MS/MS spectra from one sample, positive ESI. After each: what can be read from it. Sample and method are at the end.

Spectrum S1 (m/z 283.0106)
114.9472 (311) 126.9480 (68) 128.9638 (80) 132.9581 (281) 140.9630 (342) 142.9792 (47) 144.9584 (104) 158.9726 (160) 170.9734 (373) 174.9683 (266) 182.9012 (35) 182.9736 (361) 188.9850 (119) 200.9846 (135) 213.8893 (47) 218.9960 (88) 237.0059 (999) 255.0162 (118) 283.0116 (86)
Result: Likely inorganic or metal-containing ion. Confidence 0.80. RT = 0.5 min

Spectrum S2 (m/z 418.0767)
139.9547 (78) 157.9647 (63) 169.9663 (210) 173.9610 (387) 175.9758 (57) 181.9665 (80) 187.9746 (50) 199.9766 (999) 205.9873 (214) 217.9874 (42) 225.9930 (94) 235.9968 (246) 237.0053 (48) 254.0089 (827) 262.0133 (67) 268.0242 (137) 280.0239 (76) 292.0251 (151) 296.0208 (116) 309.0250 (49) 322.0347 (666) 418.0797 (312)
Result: Likely iron adduct ion: FeC12H26O12+. Confidence 0.80. RT = 0.6 min

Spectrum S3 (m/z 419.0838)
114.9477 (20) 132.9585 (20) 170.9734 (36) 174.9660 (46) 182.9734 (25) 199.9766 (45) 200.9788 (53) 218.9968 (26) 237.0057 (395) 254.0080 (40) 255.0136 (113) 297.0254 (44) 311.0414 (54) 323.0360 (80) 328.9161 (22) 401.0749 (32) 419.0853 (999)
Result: Tentative formulas, best first: C18H19N4O4S2+ (score 0.15, explains 86%). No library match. RT = 0.6 min

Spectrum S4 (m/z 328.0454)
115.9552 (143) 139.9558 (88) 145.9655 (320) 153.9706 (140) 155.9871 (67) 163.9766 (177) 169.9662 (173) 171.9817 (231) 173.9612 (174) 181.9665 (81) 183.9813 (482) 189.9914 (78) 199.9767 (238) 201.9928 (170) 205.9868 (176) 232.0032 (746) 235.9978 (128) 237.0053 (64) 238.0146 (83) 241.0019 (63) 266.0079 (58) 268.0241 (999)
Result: Likely inorganic or metal-containing ion. Confidence 0.80. RT = 0.6 min

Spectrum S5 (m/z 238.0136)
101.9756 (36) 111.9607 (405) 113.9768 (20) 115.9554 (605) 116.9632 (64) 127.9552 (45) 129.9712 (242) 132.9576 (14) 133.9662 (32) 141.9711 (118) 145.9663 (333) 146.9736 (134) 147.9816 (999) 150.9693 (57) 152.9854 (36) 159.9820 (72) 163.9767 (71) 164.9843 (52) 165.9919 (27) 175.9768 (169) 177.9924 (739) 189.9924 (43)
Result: Likely inorganic or metal-containing ion. Confidence 0.80. RT = 0.6 min

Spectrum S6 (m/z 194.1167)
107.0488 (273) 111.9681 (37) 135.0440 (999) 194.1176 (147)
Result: The ion is C11H16NO2+. This scan alone may not settle the call. Confidence 0.96. RT = 0.6 min.
Peak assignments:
  m/z 107.0488 C7H7O+
  m/z 135.0440 C8H7O2+
  m/z 194.1176 precursor

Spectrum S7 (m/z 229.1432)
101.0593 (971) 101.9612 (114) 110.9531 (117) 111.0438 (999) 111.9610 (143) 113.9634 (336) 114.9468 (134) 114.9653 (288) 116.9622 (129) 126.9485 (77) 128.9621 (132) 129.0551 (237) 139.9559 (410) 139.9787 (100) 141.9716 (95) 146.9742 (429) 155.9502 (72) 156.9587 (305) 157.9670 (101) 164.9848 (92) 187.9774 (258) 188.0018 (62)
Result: The ion is C12H21O4+. This scan alone may not settle the call. Some main peaks are unassigned, so the spectrum may be mixed. RT = 0.6 min

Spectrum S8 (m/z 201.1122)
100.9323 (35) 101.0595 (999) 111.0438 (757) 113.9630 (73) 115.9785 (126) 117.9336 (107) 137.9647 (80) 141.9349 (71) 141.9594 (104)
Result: The ion is C10H17O4+. This scan alone may not settle the call. Confidence 0.97. RT = 0.8 min.
Peak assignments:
  m/z 101.0595 C5H9O2+
  m/z 111.0438 C6H7O2+

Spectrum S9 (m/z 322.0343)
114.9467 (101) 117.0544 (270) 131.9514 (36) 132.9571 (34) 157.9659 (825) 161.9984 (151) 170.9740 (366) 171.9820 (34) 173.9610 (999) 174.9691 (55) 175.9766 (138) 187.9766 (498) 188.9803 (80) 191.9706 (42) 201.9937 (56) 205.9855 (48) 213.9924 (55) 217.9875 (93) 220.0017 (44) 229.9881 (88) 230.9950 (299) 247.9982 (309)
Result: Likely inorganic or metal-containing ion. Confidence 0.80. RT = 0.9 min

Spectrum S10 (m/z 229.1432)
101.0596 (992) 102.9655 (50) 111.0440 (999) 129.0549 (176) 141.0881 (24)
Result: Ion C12H21O4+, likely [M+H]+ of C12H20O4; structure open. Confidence 0.75. RT = 2.2 min.
Peak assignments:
  m/z 101.0596 C5H9O2+
  m/z 111.0440 C6H7O2+
  m/z 129.0549 C6H9O3+
Ranked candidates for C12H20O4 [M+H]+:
  0.36 1,8-dioxacyclotetradecane-2,7-dione, O=C1CCCCC(=O)OCCCCCCO1
  0.06 C=CCCCCOC(=O)CCCCC(=O)O (in silico)
  0.03 6-cyclohexyloxy-6-oxohexanoic acid, O=C(O)CCCCC(=O)OC1CCCCC1
  0.55 other

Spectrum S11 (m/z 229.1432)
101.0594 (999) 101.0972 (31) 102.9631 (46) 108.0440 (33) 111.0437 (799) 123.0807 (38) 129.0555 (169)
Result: Ion C12H21O4+, likely [M+H]+ of C12H20O4; structure open. Confidence 0.75. RT = 2.7 min.
Peak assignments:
  m/z 101.0594 C5H9O2+
  m/z 111.0437 C6H7O2+
  m/z 129.0555 C6H9O3+
Ranked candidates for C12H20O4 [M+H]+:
  0.36 1,8-dioxacyclotetradecane-2,7-dione, O=C1CCCCC(=O)OCCCCCCO1
  0.06 C=CCCCCOC(=O)CCCCC(=O)O (in silico)
  0.03 6-cyclohexyloxy-6-oxohexanoic acid, O=C(O)CCCCC(=O)OC1CCCCC1
  0.55 other

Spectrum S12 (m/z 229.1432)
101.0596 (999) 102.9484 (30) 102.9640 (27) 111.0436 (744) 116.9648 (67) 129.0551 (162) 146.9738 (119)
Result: Ion C12H21O4+, likely [M+H]+ of C12H20O4; structure open. Confidence 0.75. RT = 3.2 min.
Peak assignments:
  m/z 101.0596 C5H9O2+
  m/z 111.0436 C6H7O2+
  m/z 129.0551 C6H9O3+
Ranked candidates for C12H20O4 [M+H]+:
  0.36 1,8-dioxacyclotetradecane-2,7-dione, O=C1CCCCC(=O)OCCCCCCO1
  0.06 C=CCCCCOC(=O)CCCCC(=O)O (in silico)
  0.03 6-cyclohexyloxy-6-oxohexanoic acid, O=C(O)CCCCC(=O)OC1CCCCC1
  0.55 other

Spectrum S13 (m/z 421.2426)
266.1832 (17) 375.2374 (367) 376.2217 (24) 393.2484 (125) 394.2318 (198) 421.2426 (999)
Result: Ion C19H34N4NaO5+, likely [M+Na]+ of C19H34N4O5; structure open. This ion alone may not settle the call. Confidence 0.83. RT = 3.7 min.
Peak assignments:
  m/z 266.1832 C12H25N3NaO2+
  m/z 375.2374 C18H32N4NaO3+
  m/z 376.2217 C18H31N3NaO4+
  m/z 393.2484 C18H34N4NaO4+
  m/z 394.2318 C18H33N3NaO5+
  m/z 421.2426 precursor

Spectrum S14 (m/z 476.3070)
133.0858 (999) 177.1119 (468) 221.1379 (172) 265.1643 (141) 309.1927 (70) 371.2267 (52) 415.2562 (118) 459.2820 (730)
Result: [M+NH4]+ of C20H42O11, probably decaethylene glycol, OCCOCCOCCOCCOCCOCCOCCOCCOCCOCCO. Class: Organooxygen compounds. Confidence 0.85. RT = 3.7 min.
Peak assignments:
  m/z 133.0858 C6H13O3+
  m/z 177.1119 C8H17O4+
  m/z 221.1379 C10H21O5+
  m/z 371.2267 C16H35O9+
Ranked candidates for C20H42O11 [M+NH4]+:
  0.85 decaethylene glycol, OCCOCCOCCOCCOCCOCCOCCOCCOCCOCCO
  0.15 other

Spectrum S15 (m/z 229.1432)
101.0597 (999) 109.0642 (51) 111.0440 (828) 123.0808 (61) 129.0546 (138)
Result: Ion C12H21O4+, likely [M+H]+ of C12H20O4; structure open. Confidence 0.75. RT = 3.9 min.
Peak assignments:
  m/z 101.0597 C5H9O2+
  m/z 109.0642 C7H9O+
  m/z 111.0440 C6H7O2+
  m/z 123.0808 C8H11O+
  m/z 129.0546 C6H9O3+
Ranked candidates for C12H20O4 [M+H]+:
  0.36 1,8-dioxacyclotetradecane-2,7-dione, O=C1CCCCC(=O)OCCCCCCO1
  0.06 C=CCCCCOC(=O)CCCCC(=O)O (in silico)
  0.03 6-cyclohexyloxy-6-oxohexanoic acid, O=C(O)CCCCC(=O)OC1CCCCC1
  0.55 other

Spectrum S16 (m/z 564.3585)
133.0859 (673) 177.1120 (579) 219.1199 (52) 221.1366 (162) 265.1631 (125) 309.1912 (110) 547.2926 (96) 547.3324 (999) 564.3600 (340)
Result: [M+NH4]+ of C24H50O13, probably dodecaethylene glycol, OCCOCCOCCOCCOCCOCCOCCOCCOCCOCCOCCOCCO. Class: Organooxygen compounds. Confidence 0.78. RT = 3.9 min.
Peak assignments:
  m/z 133.0859 C6H13O3+
  m/z 177.1120 C8H17O4+
  m/z 309.1912 C14H29O7+
  m/z 547.3324 C24H51O13+
  m/z 564.3600 precursor
Ranked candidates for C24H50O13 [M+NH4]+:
  0.78 dodecaethylene glycol, OCCOCCOCCOCCOCCOCCOCCOCCOCCOCCOCCOCCO
  0.22 other

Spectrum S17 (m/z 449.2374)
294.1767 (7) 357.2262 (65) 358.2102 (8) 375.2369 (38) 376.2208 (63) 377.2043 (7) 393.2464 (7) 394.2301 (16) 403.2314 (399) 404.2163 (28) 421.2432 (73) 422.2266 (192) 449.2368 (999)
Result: Precursor loses HCN to 422.2266, CO to 421.2432, CH2O2 to 403.2314. Tentative formulas, best first: C20H34N4NaO6+ (score 0.16, explains 97%). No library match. RT = 4.1 min

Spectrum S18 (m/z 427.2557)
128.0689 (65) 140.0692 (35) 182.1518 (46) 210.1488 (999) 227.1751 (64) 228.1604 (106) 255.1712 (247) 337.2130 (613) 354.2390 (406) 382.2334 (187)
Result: Precursor loses CH3NO to 382.2334. Tentative formulas, best first: C20H35N4O6+ (score 0.11, explains 93%). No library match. RT = 4.1 min

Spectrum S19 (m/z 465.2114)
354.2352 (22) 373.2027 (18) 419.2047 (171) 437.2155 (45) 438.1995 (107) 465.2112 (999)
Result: Precursor loses HCN to 438.1995, CO to 437.2155, CH2O2 to 419.2047. No confident formula. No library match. RT = 4.1 min

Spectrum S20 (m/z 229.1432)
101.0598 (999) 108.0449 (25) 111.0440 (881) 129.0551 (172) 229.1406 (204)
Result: Ion C12H21O4+, likely [M+H]+ of C12H20O4; structure open. Confidence 0.75. RT = 4.3 min.
Peak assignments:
  m/z 101.0598 C5H9O2+
  m/z 111.0440 C6H7O2+
  m/z 129.0551 C6H9O3+
  m/z 229.1406 precursor
Ranked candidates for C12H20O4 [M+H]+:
  0.36 1,8-dioxacyclotetradecane-2,7-dione, O=C1CCCCC(=O)OCCCCCCO1
  0.06 C=CCCCCOC(=O)CCCCC(=O)O (in silico)
  0.03 6-cyclohexyloxy-6-oxohexanoic acid, O=C(O)CCCCC(=O)OC1CCCCC1
  0.55 other

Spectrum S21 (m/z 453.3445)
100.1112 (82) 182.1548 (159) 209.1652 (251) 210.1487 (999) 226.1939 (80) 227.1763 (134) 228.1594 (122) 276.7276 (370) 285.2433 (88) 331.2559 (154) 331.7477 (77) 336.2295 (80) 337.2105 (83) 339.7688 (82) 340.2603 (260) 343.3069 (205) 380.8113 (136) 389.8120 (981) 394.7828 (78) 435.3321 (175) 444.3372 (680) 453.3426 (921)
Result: Ion C24H45N4O4+, likely [M+H]+ of C24H44N4O4; structure open. RT = 4.6 min

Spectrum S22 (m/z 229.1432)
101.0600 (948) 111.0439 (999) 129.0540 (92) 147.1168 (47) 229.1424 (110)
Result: Ion C12H21O4+, likely [M+H]+ of C12H20O4; structure open. Confidence 0.75. RT = 4.9 min.
Peak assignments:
  m/z 101.0600 C5H9O2+
  m/z 111.0439 C6H7O2+
  m/z 129.0540 C6H9O3+
  m/z 147.1168 C11H15+
  m/z 229.1424 precursor
Ranked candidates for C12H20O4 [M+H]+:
  0.36 1,8-dioxacyclotetradecane-2,7-dione, O=C1CCCCC(=O)OCCCCCCO1
  0.06 C=CCCCCOC(=O)CCCCC(=O)O (in silico)
  0.03 6-cyclohexyloxy-6-oxohexanoic acid, O=C(O)CCCCC(=O)OC1CCCCC1
  0.55 other

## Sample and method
MS platform: Shimadzu 9030 QTOF mass spectrometer
Run details: run type: medium control; time: 5 days; medium: minimal medium agar with 1% glycerol, 0.5% mannitol, 25 mM TES
Project: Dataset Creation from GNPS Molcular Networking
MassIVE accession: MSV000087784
